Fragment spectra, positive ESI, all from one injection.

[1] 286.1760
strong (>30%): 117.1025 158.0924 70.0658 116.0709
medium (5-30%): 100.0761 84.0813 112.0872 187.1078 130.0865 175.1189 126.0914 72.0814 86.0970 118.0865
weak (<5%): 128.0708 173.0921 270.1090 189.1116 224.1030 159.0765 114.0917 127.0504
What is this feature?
Peaks explained: 158.0924 C6H12N3O2+, 117.1025 C5H13N2O+, 70.0658 C4H8N+. Ion C13H24N3O4+, likely [M+H]+ of C13H23N3O4; structure open. Retention time: 2.4 min.

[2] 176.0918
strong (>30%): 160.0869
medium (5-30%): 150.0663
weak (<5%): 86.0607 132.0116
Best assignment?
Best ion formula, uncertain: C7H14NO4+. Much of the strong signal is not assigned to this ion. Retention time: 2.5 min.

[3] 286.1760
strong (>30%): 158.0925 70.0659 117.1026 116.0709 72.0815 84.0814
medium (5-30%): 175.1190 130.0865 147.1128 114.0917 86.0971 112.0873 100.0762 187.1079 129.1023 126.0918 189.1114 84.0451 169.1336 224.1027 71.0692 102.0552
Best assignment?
Ion C13H24N3O4+, likely [M+H]+ of C13H23N3O4; structure open. Retention time: 2.5 min.

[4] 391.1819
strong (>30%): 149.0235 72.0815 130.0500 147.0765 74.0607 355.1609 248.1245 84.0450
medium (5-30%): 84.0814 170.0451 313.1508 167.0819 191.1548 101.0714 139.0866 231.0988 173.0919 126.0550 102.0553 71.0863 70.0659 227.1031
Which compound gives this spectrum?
Ion C15H27N4O8+, likely [M+H]+ of C15H26N4O8; structure open. A better scan would help confirm this. Retention time: 2.5 min.

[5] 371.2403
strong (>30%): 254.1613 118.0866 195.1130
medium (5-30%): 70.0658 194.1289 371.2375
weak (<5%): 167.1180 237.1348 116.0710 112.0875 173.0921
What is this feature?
Tentatively Arg-Val-Pro, CC(C)C(NC(=O)C(N)CCCN=C(N)N)C(=O)N1CCCC1C(=O)O or a related isomer (C16H30N6O4, [M+H]+). Class: Carboxylic acids and derivatives. A better scan would help confirm this. Retention time: 2.6 min.
Possible structures for C16H30N6O4 [M+H]+ (probability): Arg-Val-Pro, CC(C)C(NC(=O)C(N)CCCN=C(N)N)C(=O)N1CCCC1C(=O)O: 0.59 | other: 0.41

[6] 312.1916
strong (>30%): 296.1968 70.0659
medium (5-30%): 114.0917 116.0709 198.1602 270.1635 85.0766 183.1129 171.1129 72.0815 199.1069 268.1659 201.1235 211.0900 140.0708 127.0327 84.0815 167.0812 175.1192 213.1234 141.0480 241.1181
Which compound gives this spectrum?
Ion C15H26N3O4+, likely [M+H]+ of C15H25N3O4; structure open. Retention time: 2.6 min.
Possible structures for C15H25N3O4 [M+H]+ (probability): Val-pro-pro, CC(C)C(N)C(=O)N1CCCC1C(=O)N1CCCC1C(=O)O: 0.43 | Pro-Val-Pro, CC(C)C(NC(=O)C1CCCN1)C(=O)N1CCCC1C(=O)O: 0.05 | CCCC(N)C(=O)N1CCCC1C(=O)N1CCCC1C(=O)O (in silico): 0.04 | other: 0.48

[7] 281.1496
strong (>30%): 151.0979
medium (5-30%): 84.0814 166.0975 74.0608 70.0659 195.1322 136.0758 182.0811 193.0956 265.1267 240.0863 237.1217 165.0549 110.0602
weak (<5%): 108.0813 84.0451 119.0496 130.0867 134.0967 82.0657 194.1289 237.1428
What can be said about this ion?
Composition C14H21N2O4+; not identified further. A better scan would help confirm this. Retention time: 2.7 min.

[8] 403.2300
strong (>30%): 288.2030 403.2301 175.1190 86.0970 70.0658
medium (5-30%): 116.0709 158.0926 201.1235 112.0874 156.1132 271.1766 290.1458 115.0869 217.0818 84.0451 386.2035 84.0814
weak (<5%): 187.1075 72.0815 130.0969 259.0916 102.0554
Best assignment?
Tentatively aspartylleucylarginine, CC(C)CC(NC(=O)C(N)CC(=O)O)C(=O)NC(CCCN=C(N)N)C(=O)O or a related isomer (C16H30N6O6, [M+H]+). Class: Polypeptides. Retention time: 2.7 min.
Possible structures for C16H30N6O6 [M+H]+ (probability): aspartylleucylarginine, CC(C)CC(NC(=O)C(N)CC(=O)O)C(=O)NC(CCCN=C(N)N)C(=O)O: 0.29 | Asp-Ile-Arg, CCC(C)C(NC(=O)C(N)CC(=O)O)C(=O)NC(CCCN=C(N)N)C(=O)O: 0.10 | other: 0.61

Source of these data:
Source given for the study: Streptomyces
Acquired on: Q Exactive
Study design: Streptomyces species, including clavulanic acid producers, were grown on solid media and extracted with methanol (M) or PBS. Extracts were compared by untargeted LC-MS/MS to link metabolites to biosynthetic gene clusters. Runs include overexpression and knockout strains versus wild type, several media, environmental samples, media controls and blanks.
Extract: methanol
Genotype: wild type
Medium: SY
Project: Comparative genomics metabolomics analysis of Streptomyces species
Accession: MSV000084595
